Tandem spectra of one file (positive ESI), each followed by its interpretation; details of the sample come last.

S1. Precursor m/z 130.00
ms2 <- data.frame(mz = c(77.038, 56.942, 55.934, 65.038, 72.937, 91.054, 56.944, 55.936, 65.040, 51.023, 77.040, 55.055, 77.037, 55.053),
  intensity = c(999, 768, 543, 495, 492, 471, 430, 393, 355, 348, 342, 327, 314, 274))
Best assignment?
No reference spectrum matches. Formula: undetermined. tR 6.0 min.

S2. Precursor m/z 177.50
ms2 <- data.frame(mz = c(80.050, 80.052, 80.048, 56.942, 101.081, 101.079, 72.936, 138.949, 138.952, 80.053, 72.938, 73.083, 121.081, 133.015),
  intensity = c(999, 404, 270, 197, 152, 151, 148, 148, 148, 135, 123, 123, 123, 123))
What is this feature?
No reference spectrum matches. Formula: undetermined. tR 1.4 min.

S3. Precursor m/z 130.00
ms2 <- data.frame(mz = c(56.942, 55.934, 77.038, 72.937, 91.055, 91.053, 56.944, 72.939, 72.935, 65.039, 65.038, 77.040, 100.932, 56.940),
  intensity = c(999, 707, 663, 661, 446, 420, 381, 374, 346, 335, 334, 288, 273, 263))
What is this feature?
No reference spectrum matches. Formula: undetermined. tR 2.6 min.

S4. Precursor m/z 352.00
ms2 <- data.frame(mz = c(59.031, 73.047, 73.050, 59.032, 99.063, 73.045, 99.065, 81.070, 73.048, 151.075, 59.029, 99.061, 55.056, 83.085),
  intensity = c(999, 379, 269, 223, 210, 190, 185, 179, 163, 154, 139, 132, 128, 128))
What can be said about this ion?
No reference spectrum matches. Formula: undetermined. Small ions: 83.085 C6H11+, 81.070 C6H9+. tR 5.1 min.

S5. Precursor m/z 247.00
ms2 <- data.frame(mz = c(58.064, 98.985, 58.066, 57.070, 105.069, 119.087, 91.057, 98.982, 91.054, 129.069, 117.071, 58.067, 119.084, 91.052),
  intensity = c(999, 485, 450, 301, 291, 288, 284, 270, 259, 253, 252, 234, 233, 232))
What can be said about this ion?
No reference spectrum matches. Formula: undetermined. Small ions: 91.054 C7H7+. Commonly read as 91.054 (benzyl or tropylium), though other structures fit. tR 6.7 min.

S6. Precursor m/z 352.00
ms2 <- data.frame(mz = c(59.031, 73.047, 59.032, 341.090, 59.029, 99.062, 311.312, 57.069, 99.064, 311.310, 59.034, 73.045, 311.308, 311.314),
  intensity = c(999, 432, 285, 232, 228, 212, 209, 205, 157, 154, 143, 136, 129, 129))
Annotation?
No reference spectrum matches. Formula: undetermined. tR 4.7 min.

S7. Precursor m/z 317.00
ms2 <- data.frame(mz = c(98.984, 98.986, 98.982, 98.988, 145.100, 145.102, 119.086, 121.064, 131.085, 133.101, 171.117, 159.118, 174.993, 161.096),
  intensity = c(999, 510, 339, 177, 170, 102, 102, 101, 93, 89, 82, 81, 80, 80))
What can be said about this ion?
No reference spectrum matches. Formula: undetermined. tR 8.4 min.

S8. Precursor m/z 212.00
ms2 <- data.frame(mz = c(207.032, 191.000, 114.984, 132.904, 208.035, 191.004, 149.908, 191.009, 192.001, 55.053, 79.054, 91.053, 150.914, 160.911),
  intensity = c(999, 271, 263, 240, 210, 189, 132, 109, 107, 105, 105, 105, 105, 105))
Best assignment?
Probably not a sample metabolite as such: iron adduct ion, FeC8H9N2Na+. This scan alone may not settle the call. (p = 0.81). tR 2.0 min.

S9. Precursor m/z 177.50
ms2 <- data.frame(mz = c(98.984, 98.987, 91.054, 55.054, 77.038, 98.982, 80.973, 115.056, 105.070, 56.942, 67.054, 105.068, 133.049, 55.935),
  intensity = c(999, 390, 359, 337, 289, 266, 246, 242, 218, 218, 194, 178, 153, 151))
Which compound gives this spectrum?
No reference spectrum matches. Formula: undetermined. tR 6.8 min.

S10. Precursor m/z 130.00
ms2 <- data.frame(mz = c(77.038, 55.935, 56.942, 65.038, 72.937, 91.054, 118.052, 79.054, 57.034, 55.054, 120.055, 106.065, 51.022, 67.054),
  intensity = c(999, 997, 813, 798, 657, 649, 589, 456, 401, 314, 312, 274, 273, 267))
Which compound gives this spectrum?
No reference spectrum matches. Formula: undetermined. tR 3.3 min.

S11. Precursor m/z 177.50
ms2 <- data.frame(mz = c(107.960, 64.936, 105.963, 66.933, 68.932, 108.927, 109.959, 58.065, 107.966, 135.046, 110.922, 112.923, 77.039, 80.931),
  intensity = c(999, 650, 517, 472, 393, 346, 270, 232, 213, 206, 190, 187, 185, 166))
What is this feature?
Reads as inorganic or metal-containing ion. This scan alone may not settle the call. (p = 0.78). tR 0.4 min.

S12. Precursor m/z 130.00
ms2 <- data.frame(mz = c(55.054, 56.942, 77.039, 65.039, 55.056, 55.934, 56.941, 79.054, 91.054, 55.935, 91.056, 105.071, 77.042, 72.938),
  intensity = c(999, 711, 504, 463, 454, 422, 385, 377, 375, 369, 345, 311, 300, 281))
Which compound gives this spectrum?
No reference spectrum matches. Formula: undetermined. tR 7.5 min.

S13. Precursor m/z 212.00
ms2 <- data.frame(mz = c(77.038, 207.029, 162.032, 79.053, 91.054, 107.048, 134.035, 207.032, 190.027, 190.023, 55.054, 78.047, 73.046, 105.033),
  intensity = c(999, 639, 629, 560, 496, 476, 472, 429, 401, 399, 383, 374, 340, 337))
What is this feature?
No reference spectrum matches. Formula: undetermined. Small ions: 77.038 C6H5+. tR 7.0 min.

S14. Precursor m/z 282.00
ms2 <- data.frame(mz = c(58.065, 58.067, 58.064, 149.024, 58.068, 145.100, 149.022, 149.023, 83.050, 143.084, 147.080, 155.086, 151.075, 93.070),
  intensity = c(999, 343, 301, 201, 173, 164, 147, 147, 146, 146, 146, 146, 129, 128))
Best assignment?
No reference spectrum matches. Formula: undetermined. Small ions: 58.065 C3H8N+. tR 6.7 min.

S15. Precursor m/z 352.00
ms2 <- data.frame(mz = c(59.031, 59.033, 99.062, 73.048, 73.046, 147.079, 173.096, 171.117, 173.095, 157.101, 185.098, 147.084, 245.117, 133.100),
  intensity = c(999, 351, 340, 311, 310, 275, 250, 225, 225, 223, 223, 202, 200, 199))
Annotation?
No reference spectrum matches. Formula: undetermined. tR 7.6 min.

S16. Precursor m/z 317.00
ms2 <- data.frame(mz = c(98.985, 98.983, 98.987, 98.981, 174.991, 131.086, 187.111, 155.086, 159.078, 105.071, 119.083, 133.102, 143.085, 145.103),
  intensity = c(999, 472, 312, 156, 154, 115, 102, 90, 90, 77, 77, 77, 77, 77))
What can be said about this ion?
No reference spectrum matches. Formula: undetermined. tR 6.4 min.

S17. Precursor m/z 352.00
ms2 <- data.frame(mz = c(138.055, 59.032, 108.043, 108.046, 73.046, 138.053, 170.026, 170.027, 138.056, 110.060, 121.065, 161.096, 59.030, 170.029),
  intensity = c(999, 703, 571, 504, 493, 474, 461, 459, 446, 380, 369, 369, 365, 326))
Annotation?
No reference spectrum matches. Formula: undetermined. Small ions: 138.055 C7H8NO2+, 121.065 C8H9O+, 110.060 C6H8NO+. tR 8.4 min.

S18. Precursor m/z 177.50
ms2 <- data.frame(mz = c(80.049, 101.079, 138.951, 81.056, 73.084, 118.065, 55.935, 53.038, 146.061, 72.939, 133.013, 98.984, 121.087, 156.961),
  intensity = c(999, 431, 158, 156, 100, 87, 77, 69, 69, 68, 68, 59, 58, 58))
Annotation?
Reads as inorganic or metal-containing ion. This scan alone may not settle the call. (p = 0.78). tR 1.9 min.

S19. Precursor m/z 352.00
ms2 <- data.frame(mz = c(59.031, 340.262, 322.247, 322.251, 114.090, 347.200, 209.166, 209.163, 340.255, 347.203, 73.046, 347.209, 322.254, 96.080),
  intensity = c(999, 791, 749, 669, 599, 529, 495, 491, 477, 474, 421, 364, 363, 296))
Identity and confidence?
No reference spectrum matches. Formula: undetermined. Small ions: 96.080 C6H10N+. tR 7.0 min.

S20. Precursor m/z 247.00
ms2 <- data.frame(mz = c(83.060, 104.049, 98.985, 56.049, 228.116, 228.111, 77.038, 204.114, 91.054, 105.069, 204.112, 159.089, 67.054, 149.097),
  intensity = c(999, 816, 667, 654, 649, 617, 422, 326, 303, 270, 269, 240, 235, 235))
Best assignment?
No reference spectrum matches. Formula: undetermined. Small ions: 91.054 C7H7+, 77.038 C6H5+. Commonly read as 91.054 (benzyl or tropylium), though other structures fit. tR 5.9 min.

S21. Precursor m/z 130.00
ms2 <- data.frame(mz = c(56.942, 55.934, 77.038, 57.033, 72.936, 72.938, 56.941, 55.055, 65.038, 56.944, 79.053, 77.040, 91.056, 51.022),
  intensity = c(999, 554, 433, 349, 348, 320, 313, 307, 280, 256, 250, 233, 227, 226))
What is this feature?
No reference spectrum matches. Formula: undetermined. tR 4.1 min.

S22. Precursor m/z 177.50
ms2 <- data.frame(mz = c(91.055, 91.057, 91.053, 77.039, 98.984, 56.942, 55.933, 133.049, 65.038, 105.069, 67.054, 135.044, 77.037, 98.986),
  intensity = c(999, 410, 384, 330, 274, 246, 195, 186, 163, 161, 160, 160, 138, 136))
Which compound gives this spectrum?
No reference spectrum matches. Formula: undetermined. tR 4.8 min.

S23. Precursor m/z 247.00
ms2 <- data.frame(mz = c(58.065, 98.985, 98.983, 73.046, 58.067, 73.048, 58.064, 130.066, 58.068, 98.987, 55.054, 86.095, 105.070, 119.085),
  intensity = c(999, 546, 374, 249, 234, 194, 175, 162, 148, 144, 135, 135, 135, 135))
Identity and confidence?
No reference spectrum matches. Formula: undetermined. Small ions: 55.054 C4H7+. tR 4.6 min.

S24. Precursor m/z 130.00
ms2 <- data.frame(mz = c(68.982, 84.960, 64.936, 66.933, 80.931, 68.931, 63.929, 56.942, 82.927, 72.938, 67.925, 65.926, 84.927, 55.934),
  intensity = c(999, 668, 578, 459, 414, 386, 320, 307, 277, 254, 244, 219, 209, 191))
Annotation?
Reads as inorganic or metal-containing ion. (p = 0.80). tR 0.3 min.

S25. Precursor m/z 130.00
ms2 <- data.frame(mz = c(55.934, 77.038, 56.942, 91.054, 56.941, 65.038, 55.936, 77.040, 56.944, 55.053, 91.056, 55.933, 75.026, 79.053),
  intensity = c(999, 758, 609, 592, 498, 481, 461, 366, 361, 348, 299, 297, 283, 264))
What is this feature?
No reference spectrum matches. Formula: undetermined. tR 8.1 min.

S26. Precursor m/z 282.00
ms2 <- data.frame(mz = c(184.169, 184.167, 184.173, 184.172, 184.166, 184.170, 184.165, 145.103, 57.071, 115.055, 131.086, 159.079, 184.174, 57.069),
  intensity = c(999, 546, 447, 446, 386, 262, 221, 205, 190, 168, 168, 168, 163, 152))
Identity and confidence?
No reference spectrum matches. Formula: undetermined. Small ions: 57.069 C4H9+. tR 7.3 min.

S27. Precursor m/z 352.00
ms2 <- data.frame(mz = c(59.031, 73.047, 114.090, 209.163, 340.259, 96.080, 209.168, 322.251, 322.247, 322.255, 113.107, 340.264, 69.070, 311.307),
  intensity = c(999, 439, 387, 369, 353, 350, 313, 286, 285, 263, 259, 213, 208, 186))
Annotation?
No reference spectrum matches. Formula: undetermined. Small ions: 113.107 C6H13N2+, 96.080 C6H10N+, 69.070 C5H9+. tR 6.4 min.

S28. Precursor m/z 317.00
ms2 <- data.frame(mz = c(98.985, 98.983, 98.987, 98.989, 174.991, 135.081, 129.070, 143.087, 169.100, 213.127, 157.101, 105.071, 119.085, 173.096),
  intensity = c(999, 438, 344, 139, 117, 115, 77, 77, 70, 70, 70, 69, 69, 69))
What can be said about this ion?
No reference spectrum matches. Formula: undetermined. tR 8.0 min.

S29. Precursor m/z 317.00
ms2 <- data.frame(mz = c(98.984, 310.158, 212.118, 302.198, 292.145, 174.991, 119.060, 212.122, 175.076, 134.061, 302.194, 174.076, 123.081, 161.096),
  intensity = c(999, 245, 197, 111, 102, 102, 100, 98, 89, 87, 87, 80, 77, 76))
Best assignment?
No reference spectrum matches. Formula: undetermined. tR 7.2 min.

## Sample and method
Source given for the study: Water
Method: in-house method, reversed-phase LC-HRMS
Material: river water passive sampler extract
Tags: Network
